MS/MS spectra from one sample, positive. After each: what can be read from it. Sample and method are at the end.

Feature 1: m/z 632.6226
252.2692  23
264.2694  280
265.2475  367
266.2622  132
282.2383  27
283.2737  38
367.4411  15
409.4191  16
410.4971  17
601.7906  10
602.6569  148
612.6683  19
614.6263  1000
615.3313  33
Tentative composition C42H80NO2+. What was isolated is the M+2 isotope of that ion. tR 3824 s.

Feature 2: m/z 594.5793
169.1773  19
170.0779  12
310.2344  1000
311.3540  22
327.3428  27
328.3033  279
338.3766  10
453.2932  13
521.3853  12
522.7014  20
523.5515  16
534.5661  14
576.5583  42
Tentative composition C38H76NO3+. A better scan would help confirm this. Some main peaks are unassigned, so the spectrum may be mixed. tR 3824 s.

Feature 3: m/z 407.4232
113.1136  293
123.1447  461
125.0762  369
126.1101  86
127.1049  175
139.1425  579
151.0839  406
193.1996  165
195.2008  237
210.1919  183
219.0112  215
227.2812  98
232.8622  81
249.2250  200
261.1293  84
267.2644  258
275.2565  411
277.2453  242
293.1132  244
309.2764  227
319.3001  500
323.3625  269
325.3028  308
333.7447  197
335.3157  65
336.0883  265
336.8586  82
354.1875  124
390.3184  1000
Ion formula C28H55O+; adduct and structure open. A better scan would help confirm this. Some main peaks are unassigned, so the spectrum may be mixed. tR 3830 s.

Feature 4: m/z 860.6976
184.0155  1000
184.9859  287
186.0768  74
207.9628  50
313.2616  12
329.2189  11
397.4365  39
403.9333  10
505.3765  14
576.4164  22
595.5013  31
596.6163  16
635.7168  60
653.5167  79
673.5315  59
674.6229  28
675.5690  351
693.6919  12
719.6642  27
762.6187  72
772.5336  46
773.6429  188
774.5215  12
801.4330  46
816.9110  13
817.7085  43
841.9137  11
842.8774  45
Tentatively the lipid PC 41:1 (C49H96NO8P, [M+H]+). What was isolated is the M+2 isotope of that ion. (p = 0.60). tR 3832 s.

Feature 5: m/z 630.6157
264.2042  691
265.1747  19
282.1965  68
349.3524  16
377.2907  14
378.3366  11
408.4380  26
489.4715  11
600.6161  161
612.6069  1000 (C42H78NO+ loss of H2O)
613.5741  13
Tentatively the lipid Cer 42:2;O2 (C42H81NO3, [M+H-H2O]+). A better scan would help confirm this. (p = 0.63). tR 3838 s.

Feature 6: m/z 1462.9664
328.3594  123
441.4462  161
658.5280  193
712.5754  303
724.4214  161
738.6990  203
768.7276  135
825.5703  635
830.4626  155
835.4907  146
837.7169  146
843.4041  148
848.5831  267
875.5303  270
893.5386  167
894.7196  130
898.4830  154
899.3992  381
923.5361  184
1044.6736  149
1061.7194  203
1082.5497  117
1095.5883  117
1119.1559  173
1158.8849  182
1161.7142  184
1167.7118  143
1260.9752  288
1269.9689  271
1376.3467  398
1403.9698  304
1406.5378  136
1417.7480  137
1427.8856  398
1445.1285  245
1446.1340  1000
Tentative composition C81H142NO17P2+. Some main peaks are unassigned, so the spectrum may be mixed. tR 3839 s.

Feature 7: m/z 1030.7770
282.1596  14
380.3257  19
403.2216  22
623.4914  480 (C40H65NO4+•)
651.5088  1000 (C39H72O5P+)
746.6682  13
749.4971  19
855.1255  11
970.8409  15
1011.8291  20
Tentative composition C61H109NO9P+. A better scan would help confirm this. (p = 0.69). tR 3851 s.
Chance of each structure for C61H108NO9P [M+H]+: CCC=CCC=CCC=CCCCCCCCCCC(=O)OCC(COP(=O)(O)OCCNC(=O)CCCCCCCCCCCCCCC)OC(=O)CCCCCCCCCC=CCC=CCC=CCC (6%) | CCC=CCC=CCC=CCC=CCC=CCC=CCCCCCCCCCCCCCCCCC(=O)OCC(COP(=O)(O)OCCNC(=O)CCCCCCCCCCCCCCC)OC(=O)CCC (3%) | CCC=CCC=CCC=CCCCCCCCCCC(=O)OC(COC(=O)CCCCCCC=CCC=CCC=CCCCCC)COP(=O)(O)OCCNC(=O)CCCCCCCCCCCCCCC (3%) | other (88%)

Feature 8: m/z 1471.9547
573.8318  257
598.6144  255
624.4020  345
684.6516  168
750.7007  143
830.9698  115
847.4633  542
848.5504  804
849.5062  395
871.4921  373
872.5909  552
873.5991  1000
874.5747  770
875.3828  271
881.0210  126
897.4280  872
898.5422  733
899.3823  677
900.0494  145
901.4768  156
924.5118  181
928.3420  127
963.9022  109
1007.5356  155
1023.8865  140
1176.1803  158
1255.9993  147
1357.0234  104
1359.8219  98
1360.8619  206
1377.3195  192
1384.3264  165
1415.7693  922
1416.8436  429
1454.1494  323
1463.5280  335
Tentative composition C81H142NaO17P2+. A better scan would help confirm this. Some main peaks are unassigned, so the spectrum may be mixed. tR 3852 s.

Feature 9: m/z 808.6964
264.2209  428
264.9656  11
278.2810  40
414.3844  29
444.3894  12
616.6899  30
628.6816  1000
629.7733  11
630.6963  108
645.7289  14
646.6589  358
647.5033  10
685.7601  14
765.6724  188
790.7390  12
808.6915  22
Ion formula C49H94NO7+; adduct and structure open. A better scan would help confirm this. tR 3855 s.

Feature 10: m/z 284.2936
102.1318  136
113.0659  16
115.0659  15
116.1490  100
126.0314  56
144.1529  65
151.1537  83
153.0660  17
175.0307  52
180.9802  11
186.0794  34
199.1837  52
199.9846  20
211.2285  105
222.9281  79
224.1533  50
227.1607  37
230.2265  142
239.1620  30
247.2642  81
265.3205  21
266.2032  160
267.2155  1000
Tentative composition C18H38NO+. tR 3862 s.

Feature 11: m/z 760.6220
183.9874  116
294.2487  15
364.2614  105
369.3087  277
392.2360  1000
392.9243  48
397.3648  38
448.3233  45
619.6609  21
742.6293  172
Ion formula C43H87NO7P+; adduct and structure open. A better scan would help confirm this. tR 3868 s.

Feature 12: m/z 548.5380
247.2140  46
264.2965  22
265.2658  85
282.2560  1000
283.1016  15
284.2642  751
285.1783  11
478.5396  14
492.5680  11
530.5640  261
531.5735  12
Tentative composition C36H70NO2+. A better scan would help confirm this. Some main peaks are unassigned, so the spectrum may be mixed. tR 3868 s.

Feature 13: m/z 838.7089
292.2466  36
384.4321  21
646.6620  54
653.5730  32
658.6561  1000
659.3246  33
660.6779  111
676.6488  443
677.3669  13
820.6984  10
Tentative composition C50H96NO8+. A better scan would help confirm this. tR 3869 s.

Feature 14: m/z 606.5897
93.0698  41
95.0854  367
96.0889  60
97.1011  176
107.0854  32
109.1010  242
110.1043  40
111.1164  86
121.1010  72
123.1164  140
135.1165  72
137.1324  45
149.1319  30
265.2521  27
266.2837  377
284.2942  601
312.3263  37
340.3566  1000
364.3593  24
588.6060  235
Low-mass fragments fit 135.1165 C10H15+, 123.1164 C9H15+, 121.1010 C9H13+, 111.1164 C8H15+, 109.1010 C8H13+, 97.1011 C7H13+, 95.0854 C7H11+. Formula candidates: C38H76N3O2+ (score 0.13, explains 85%). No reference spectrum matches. tR 3870 s.

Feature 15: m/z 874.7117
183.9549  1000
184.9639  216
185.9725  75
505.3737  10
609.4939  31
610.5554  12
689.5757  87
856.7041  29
Tentative composition C50H99NO8P+. What was isolated is the M+2 isotope of that ion. (p = 0.57). tR 3872 s.

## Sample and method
Sample origin: Mus musculus
MS platform: LTQ Orbitrap Velos
Preparation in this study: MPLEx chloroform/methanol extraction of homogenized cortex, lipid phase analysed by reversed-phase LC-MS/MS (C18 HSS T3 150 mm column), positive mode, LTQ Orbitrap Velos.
Sample: time: 6 days; method: LC-MS/MS lipidomics, positive mode, C18 150 mm; strain: C57BL/6J; treatment: mock (PBS); extract: MPLEx chloroform/methanol, lipid phase; material: brain cortex
Title: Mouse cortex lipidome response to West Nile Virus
Keywords: omics, lipidomics, WNV
Accession: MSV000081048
